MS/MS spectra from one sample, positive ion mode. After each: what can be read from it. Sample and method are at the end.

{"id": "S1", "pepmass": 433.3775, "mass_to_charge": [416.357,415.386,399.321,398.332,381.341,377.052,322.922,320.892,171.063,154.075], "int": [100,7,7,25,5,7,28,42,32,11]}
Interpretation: Ion formula probably C27H49N2O2+. Retention 1184 s.

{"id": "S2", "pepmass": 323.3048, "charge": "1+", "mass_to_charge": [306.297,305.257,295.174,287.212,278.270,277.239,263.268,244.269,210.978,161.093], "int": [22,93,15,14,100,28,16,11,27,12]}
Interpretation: Ion formula probably C20H39N2O+. Retention 1190 s.

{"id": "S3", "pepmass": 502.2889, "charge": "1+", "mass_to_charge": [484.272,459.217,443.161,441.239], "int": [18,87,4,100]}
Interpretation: Ion formula C23H46NNaO7P+; adduct and structure open. A better scan would help confirm this. Retention 1191 s.

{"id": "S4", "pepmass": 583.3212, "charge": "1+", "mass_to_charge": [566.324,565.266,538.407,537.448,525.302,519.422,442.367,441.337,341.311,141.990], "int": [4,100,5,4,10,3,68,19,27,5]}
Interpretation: Ion formula probably C27H52O11P+. A better scan would help confirm this. Retention 1193 s.

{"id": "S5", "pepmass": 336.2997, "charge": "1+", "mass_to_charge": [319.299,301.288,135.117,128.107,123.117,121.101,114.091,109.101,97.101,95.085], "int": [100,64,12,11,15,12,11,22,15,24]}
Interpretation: Fragments with one fitting formula: 135.117 C10H15+, 128.107 C7H14NO+, 123.117 C9H15+, 121.101 C9H13+, 114.091 C6H12NO+, 109.101 C8H13+, 97.101 C7H13+, 95.085 C7H11+. Retention 1198 s.

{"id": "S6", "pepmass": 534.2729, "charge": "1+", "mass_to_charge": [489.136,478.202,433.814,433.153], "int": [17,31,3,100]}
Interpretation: Ion formula probably C34H36N3O3+. A better scan would help confirm this. Retention 1203 s.
Annotated peaks: 433.153 = C28H21N2O3+

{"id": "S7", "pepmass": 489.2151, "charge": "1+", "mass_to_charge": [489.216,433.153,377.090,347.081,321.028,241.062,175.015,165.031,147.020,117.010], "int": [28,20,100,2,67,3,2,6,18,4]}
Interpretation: Neutral losses: C4H8 to 433.153. Tentative formulas, best first: C23H39O7P2+ (100% of fragment height). Retention 1210 s.

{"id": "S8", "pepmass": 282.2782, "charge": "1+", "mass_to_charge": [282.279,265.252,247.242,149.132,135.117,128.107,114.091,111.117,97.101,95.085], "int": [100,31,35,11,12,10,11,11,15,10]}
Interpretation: A weak lead: FA 18:1 amide, C18H35NO, [M+H]+. Retention 1216 s.
Annotated peaks: 282.279 = C18H36NO+ (precursor); 265.252 = C18H33O+ (NH3 lost); 247.242 = C18H31+ (H2O + NH3 lost); 149.132 = C11H17+; 135.117 = C10H15+; 128.107 = C7H14NO+; 114.091 = C6H12NO+; 111.117 = C8H15+; 97.101 = C7H13+; 95.085 = C7H11+

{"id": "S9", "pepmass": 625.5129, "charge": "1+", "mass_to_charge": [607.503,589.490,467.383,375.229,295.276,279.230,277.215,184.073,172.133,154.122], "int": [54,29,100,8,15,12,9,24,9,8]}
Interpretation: Likely formula C36H68N2O6 ([M+H]+, ion C36H69N2O6+). Retention 1223 s.
Annotated peaks: 607.503 = C36H67N2O5+ (H2O lost); 589.490 = C36H65N2O4+ (2 H2O lost); 467.383 = C27H51N2O4+; 277.215 = C18H29O2+; 184.073 = C9H12O4+•; 172.133 = C9H18NO2+; 154.122 = C9H16NO+

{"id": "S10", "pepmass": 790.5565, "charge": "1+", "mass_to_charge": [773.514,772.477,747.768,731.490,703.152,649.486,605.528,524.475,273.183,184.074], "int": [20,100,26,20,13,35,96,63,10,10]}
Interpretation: Ion formula probably C42H81NO10P+. Retention 1226 s.

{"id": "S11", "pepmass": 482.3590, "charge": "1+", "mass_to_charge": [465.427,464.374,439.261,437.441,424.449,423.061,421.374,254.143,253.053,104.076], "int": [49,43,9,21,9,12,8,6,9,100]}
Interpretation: Ion formula C24H53NO6P+; adduct and structure open. A better scan would help confirm this. Retention 1228 s.

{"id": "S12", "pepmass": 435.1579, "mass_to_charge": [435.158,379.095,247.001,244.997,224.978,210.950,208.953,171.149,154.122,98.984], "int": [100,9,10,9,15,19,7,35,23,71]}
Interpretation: Neutral losses: C4H8 to 379.095. Fragments with one fitting formula: 171.149 C9H19N2O+, 154.122 C9H16NO+. Retention 1228 s.

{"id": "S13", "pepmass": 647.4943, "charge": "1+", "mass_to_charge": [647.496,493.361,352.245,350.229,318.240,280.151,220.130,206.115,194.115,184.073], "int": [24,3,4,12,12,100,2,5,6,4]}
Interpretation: Likely formula C36H68N2O6 ([M+Na]+, ion C36H68N2NaO6+). Retention 1230 s.
Annotated peaks: 647.496 = C36H68N2NaO6+ (precursor); 352.245 = C18H35NNaO4+; 350.229 = C18H33NNaO4+; 318.240 = C18H33NNaO2+; 280.151 = C13H23NNaO4+; 206.115 = C10H17NNaO2+; 194.115 = C9H17NNaO2+

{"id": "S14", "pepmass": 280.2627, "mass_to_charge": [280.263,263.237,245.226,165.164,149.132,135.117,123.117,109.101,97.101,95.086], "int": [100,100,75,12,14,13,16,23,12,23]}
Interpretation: Likely the lipid FA 18:2 amide (C18H33NO, [M+H]+). Retention 1234 s.
Annotated peaks: 280.263 = C18H34NO+ (precursor); 263.237 = C18H31O+ (NH3 lost); 245.226 = C18H29+ (H2O + NH3 lost); 165.164 = C12H21+; 149.132 = C11H17+; 135.117 = C10H15+; 123.117 = C9H15+; 109.101 = C8H13+; 97.101 = C7H13+; 95.086 = C7H11+

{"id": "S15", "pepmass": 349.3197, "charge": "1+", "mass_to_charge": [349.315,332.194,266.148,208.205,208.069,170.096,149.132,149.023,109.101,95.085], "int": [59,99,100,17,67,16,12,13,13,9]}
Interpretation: Fragments with one fitting formula: 149.132 C11H17+, 109.101 C8H13+, 95.085 C7H11+. Retention 1248 s.

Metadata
Species: Mus musculus
Acquired on: LTQ Orbitrap Velos
Material: brain cortex
Strain: C57BL/6J
Treatment: West Nile virus E218A mutant
Extract: MPLEx chloroform/methanol, lipid phase
Method: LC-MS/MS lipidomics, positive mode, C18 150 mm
Time: 4 days
Project: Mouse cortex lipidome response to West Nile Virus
Tags: omics, lipidomics, WNV
